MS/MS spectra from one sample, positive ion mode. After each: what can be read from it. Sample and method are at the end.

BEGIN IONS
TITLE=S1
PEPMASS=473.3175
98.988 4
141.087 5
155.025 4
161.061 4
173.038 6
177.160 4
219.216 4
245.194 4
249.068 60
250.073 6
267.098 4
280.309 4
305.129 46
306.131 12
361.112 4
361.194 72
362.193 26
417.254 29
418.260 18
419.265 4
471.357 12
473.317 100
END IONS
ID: Peaks explained: 417.254 C25H38O3P+, 305.129 C17H22O3P+, 249.068 C13H14O3P+. Likely formula C29H45O3P ([M+H]+, ion C29H46O3P+). Eluted at 703 s.

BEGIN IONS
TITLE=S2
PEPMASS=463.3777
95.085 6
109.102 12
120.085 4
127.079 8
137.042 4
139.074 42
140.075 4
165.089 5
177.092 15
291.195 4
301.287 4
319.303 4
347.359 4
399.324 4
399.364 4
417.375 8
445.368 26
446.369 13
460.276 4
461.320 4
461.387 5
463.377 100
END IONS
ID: Fragment formulas: 445.368 C29H49O3+, 177.092 C11H13O2+. Likely formula C29H50O4 ([M+H]+, ion C29H51O4+). Eluted at 709 s.

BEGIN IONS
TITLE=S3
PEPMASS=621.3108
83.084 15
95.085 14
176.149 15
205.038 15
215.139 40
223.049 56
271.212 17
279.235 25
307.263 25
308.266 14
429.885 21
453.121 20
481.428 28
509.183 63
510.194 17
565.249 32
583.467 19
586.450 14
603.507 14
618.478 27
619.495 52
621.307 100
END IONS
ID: Ion formula C33H51O7P2+; adduct and structure open. This scan alone may not settle the call. Eluted at 708 s.

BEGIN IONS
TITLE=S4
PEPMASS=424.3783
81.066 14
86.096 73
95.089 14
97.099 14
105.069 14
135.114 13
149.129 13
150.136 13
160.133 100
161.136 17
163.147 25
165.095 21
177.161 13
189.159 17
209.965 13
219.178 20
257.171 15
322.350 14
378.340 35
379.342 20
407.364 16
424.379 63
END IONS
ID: Main product ions: 160.133 C8H18NO2+, 86.096 C5H12N+. Likely formula C26H49NO3 ([M+H]+, ion C26H50NO3+). Eluted at 703 s.

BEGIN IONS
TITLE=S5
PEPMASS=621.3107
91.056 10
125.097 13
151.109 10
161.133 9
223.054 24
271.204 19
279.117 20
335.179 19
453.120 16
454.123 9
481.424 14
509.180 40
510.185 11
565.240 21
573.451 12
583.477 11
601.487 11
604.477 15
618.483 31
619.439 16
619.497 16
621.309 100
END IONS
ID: Ion formula C33H51O7P2+; adduct and structure open. This scan alone may not settle the call. Eluted at 706 s.

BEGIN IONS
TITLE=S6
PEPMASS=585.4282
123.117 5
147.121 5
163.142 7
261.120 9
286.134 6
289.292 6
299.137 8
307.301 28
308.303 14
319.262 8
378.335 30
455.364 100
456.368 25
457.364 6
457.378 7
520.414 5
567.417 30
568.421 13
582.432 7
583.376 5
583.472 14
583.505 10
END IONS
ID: Ion formula probably C35H57N2O5+. This scan alone may not settle the call. Confidence 0.75. Eluted at 707 s.

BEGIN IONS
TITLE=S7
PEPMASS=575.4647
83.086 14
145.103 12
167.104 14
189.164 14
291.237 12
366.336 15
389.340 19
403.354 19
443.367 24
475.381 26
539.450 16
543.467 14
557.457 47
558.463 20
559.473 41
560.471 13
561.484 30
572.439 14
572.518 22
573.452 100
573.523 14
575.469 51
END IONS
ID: Ion formula probably C36H63O5+. This scan alone may not settle the call. Eluted at 707 s.

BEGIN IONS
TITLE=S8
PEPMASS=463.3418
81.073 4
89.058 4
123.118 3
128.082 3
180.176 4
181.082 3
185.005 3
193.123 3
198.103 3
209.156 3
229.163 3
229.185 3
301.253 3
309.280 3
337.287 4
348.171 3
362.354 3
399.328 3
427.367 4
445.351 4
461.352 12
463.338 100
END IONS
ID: Unassigned. Eluted at 706 s.

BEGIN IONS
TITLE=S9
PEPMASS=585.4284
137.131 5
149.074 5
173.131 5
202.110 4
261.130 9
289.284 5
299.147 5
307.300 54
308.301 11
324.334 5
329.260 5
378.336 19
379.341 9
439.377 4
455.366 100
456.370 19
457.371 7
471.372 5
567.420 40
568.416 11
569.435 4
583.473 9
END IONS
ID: Likely formula C40H56O3 ([M+H]+, ion C40H57O3+). This scan alone may not settle the call. Confidence 0.80. Eluted at 706 s.
Ranked candidates for C40H56O3 [M+H]+: capsanthin, CC(C=CC=C(C)C=CC(=O)C1(C)CC(O)CC1(C)C)=CC=CC=C(C)C=CC=C(C)C=CC1=C(C)CC(O)CC1(C)C, p=0.34; Cucurbitaxanthin A, CC(C=CC=C(C)C=CC1=C(C)CC(O)CC1(C)C)=CC=CC=C(C)C=CC=C(C)C=CC12OC(CC1(C)C)CC2(C)O, p=0.11; something else, p=0.55

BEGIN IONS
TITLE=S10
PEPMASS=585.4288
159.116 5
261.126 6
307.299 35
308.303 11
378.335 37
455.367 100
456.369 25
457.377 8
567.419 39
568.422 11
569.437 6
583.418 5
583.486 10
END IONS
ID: Likely formula C40H56O3 ([M+H]+, ion C40H57O3+). This scan alone may not settle the call. Confidence 0.80. Eluted at 705 s.
Ranked candidates for C40H56O3 [M+H]+: capsanthin, CC(C=CC=C(C)C=CC(=O)C1(C)CC(O)CC1(C)C)=CC=CC=C(C)C=CC=C(C)C=CC1=C(C)CC(O)CC1(C)C, p=0.34; Cucurbitaxanthin A, CC(C=CC=C(C)C=CC1=C(C)CC(O)CC1(C)C)=CC=CC=C(C)C=CC=C(C)C=CC12OC(CC1(C)C)CC2(C)O, p=0.11; something else, p=0.55

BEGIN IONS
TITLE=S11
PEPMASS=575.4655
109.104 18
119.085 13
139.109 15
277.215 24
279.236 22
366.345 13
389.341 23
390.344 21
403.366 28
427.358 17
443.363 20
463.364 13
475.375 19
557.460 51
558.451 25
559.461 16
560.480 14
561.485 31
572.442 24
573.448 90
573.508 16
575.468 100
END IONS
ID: Fragment formulas: 427.358 C29H47O2+, 389.341 C26H45O2+, 277.215 C18H29O2+. Ion formula probably C36H63O5+. Eluted at 706 s.

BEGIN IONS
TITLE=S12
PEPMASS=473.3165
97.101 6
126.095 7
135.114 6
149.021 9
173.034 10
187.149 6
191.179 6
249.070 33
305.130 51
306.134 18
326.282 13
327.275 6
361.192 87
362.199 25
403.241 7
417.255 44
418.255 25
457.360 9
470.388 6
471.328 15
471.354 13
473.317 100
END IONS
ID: Assigned ions: 417.255 C25H38O3P+, 403.241 C24H36O3P+, 361.192 C21H30O3P+, 305.130 C17H22O3P+. Likely formula C29H45O3P ([M+H]+, ion C29H46O3P+). Likely class: Benzene and substituted derivatives. Confidence 0.88. Eluted at 707 s.
Ranked candidates for C29H45O3P [M+H]+: CC(C)(C)c1ccc(OP(C)(=O)Oc2ccc(C(C)(C)C)cc2C(C)(C)C)c(C(C)(C)C)c1, p=0.25; bis(2,4-ditert-butylphenyl) methyl phosphite, COP(Oc1ccc(C(C)(C)C)cc1C(C)(C)C)Oc1ccc(C(C)(C)C)cc1C(C)(C)C, p=0.14; Cc1cc(C(C)(C)C)c(OP(O)Oc2ccc(C(C)(C)C)cc2C(C)(C)C)c(C(C)(C)C)c1, p=0.11; something else, p=0.50

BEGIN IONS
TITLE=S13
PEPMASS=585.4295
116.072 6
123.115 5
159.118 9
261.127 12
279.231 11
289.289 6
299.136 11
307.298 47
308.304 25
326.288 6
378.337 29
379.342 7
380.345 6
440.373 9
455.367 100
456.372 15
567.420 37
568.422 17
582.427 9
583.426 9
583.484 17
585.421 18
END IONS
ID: Fragments: 567.420 C40H55O2+, 455.367 C34H47+, 289.289 C21H37+, 279.231 C18H31O2+, 261.127 C19H17O+, 159.118 C12H15+. Likely formula C40H56O3 ([M+H]+, ion C40H57O3+). Eluted at 704 s.

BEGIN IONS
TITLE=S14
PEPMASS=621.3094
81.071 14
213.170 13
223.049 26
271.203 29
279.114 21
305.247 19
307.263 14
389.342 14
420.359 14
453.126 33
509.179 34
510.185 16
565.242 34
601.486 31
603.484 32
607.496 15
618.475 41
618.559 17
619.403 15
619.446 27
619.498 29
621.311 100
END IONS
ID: Ion formula C33H51O7P2+; adduct and structure open. This scan alone may not settle the call. Eluted at 709 s.

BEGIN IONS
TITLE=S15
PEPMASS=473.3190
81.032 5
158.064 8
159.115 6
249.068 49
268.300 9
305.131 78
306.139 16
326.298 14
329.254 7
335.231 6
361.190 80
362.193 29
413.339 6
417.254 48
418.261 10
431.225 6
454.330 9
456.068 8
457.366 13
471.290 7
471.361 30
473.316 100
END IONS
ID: Ion formula C29H46O3P+; adduct and structure open. This scan alone may not settle the call. Eluted at 706 s.

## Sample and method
Source: Mus musculus
Acquired on: maXis
Preparation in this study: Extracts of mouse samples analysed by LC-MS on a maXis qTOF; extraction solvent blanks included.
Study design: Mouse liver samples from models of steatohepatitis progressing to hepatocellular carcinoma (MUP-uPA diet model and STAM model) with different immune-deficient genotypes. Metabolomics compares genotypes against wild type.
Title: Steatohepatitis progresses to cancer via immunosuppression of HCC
